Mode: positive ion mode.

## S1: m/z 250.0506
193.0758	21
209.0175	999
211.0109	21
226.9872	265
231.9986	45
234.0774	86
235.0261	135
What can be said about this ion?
Reads as inorganic or metal-containing ion. This scan alone may not settle the call. It comes off at 687 s. CE 35.

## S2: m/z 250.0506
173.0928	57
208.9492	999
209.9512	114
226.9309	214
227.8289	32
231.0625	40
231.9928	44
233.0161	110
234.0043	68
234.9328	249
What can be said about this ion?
Reads as inorganic or metal-containing ion. This scan alone may not settle the call. It comes off at 650 s. CE 35.

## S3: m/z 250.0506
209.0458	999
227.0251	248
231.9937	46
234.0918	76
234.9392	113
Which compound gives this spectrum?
Reads as inorganic or metal-containing ion. This scan alone may not settle the call. It comes off at 689 s. CE 35.

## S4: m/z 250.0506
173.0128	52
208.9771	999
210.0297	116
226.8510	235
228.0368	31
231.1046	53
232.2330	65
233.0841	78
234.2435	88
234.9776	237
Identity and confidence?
Reads as inorganic or metal-containing ion. This scan alone may not settle the call. It comes off at 632 s. CE 35.

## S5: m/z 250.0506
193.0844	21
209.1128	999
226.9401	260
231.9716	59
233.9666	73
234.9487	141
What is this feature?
Reads as inorganic or metal-containing ion. This scan alone may not settle the call. It comes off at 704 s. CE 35.

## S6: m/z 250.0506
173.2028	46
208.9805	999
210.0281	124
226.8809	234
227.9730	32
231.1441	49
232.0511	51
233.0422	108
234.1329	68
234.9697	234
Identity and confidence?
Reads as inorganic or metal-containing ion. It comes off at 681 s. CE 35.

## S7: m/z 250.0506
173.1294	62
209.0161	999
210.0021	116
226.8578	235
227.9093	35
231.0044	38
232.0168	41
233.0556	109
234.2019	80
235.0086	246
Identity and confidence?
Reads as inorganic or metal-containing ion. This scan alone may not settle the call. It comes off at 668 s. CE 35.

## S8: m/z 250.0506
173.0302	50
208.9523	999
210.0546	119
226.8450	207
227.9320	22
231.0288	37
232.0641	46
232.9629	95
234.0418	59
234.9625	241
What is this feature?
Reads as inorganic or metal-containing ion. This scan alone may not settle the call. It comes off at 647 s. CE 35.

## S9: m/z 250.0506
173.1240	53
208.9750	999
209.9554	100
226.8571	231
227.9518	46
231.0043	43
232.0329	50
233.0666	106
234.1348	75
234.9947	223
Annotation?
Reads as inorganic or metal-containing ion. This scan alone may not settle the call. It comes off at 634 s. CE 35.

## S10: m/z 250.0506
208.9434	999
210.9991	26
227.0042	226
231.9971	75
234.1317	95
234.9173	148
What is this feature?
Reads as inorganic or metal-containing ion. This scan alone may not settle the call. It comes off at 692 s. CE 35.

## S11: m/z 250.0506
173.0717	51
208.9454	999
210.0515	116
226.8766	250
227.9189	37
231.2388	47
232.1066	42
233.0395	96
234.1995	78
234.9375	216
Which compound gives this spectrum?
Reads as inorganic or metal-containing ion. This scan alone may not settle the call. It comes off at 639 s. CE 35.

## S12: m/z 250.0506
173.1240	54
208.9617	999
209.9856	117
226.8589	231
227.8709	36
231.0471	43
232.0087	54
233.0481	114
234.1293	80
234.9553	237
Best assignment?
Reads as inorganic or metal-containing ion. This scan alone may not settle the call. It comes off at 663 s. CE 35.

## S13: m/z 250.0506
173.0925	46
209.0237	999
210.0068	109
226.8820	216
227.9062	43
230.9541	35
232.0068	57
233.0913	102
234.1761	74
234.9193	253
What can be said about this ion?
Reads as inorganic or metal-containing ion. This scan alone may not settle the call. It comes off at 665 s. CE 35.

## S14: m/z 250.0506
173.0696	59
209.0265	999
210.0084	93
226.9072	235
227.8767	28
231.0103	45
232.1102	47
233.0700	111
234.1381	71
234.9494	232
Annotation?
Reads as inorganic or metal-containing ion. This scan alone may not settle the call. It comes off at 678 s. CE 35.

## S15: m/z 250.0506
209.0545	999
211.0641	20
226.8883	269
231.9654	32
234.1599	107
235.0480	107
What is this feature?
Reads as inorganic or metal-containing ion. This scan alone may not settle the call. It comes off at 697 s. CE 35.

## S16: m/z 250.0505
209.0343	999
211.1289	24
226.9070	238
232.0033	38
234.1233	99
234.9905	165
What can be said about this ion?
Reads as inorganic or metal-containing ion. This scan alone may not settle the call. It comes off at 653 s. CE 35.

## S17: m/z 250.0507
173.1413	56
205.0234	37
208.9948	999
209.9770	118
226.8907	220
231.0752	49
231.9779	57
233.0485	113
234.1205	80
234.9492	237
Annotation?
Reads as inorganic or metal-containing ion. This scan alone may not settle the call. It comes off at 629 s. CE 35.

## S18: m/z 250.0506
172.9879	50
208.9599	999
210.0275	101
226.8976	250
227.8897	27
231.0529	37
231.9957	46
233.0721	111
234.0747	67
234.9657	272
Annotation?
Reads as inorganic or metal-containing ion. This scan alone may not settle the call. It comes off at 670 s. CE 35.

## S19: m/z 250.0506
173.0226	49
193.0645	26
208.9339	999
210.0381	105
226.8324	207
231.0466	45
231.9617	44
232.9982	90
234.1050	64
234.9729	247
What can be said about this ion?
Reads as inorganic or metal-containing ion. This scan alone may not settle the call. It comes off at 637 s. CE 35.

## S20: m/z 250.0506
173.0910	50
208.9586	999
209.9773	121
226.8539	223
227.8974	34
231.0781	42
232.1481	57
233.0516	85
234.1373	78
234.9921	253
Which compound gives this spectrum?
Reads as inorganic or metal-containing ion. This scan alone may not settle the call. It comes off at 644 s. CE 35.

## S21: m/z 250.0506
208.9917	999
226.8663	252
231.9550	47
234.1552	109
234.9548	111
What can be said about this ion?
Reads as inorganic or metal-containing ion. This scan alone may not settle the call. It comes off at 658 s. CE 35.

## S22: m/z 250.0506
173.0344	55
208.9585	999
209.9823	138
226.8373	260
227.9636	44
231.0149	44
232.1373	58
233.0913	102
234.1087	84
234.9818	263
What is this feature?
Reads as inorganic or metal-containing ion. This scan alone may not settle the call. It comes off at 676 s. CE 35.

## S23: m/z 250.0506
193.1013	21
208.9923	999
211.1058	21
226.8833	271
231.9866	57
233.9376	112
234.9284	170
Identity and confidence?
Reads as inorganic or metal-containing ion. This scan alone may not settle the call. It comes off at 655 s. CE 35.

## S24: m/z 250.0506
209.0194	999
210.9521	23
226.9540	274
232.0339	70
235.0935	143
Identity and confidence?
Reads as inorganic or metal-containing ion. This scan alone may not settle the call. It comes off at 684 s. CE 35.

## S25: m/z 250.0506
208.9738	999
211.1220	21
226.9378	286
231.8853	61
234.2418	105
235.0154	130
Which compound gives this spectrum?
Reads as inorganic or metal-containing ion. It comes off at 702 s. CE 35.

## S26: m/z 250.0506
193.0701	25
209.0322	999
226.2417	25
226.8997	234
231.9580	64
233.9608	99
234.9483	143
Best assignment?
Reads as inorganic or metal-containing ion. This scan alone may not settle the call. It comes off at 694 s. CE 35.

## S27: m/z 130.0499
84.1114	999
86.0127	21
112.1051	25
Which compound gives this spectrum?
Tentative composition C5H8NO3+. This scan alone may not settle the call. Much of the strong signal is not assigned to this ion. It comes off at 681 s. CE 35.

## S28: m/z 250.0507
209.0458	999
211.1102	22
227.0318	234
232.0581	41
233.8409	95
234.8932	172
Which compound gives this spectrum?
Reads as inorganic or metal-containing ion. This scan alone may not settle the call. It comes off at 699 s. CE 35.

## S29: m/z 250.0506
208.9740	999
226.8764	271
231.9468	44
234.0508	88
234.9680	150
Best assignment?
Reads as inorganic or metal-containing ion. This scan alone may not settle the call. It comes off at 660 s. CE 35.

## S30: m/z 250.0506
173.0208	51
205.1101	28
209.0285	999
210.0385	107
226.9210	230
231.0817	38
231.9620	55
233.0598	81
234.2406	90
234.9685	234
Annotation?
Reads as inorganic or metal-containing ion. This scan alone may not settle the call. It comes off at 642 s. CE 35.

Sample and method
Listed for the study as a whole: Physcomitrium patens, blank sample
Mass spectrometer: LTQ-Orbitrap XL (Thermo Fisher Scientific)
Sample: strain: Gransden; tissue: gametophore; treatment: 34S treatment; organism: Physcomitrium patens
Title: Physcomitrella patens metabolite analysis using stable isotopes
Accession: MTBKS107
